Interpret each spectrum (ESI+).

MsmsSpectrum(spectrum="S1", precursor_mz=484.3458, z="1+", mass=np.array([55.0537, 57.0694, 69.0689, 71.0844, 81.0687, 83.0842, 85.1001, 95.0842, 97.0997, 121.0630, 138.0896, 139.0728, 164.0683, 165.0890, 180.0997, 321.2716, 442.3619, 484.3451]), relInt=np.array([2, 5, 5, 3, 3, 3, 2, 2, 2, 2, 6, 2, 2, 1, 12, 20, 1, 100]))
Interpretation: Ion formula probably C27H50NO4S+. Elutes at 508 s.

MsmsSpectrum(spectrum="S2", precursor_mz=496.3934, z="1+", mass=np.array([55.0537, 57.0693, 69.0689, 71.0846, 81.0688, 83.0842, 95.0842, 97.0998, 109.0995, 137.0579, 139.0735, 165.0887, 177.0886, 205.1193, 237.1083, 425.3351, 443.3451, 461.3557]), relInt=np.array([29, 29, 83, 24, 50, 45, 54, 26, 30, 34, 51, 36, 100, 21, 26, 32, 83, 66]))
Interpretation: Precursor loses H2O + NH3 to 461.3557. Fragments with one fitting formula: 55.0537 C4H7+. Elutes at 512 s.

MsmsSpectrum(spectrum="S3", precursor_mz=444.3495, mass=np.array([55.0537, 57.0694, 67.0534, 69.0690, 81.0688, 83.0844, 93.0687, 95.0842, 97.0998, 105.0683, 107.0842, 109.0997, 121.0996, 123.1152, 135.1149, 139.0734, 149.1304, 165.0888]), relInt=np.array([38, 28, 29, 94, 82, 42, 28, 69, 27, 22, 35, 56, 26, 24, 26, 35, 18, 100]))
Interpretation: Fragments with one fitting formula: 57.0694 C4H9+, 55.0537 C4H7+. Elutes at 517 s.

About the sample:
Organism: Mus musculus
Mass spectrometer: Q Exactive
Study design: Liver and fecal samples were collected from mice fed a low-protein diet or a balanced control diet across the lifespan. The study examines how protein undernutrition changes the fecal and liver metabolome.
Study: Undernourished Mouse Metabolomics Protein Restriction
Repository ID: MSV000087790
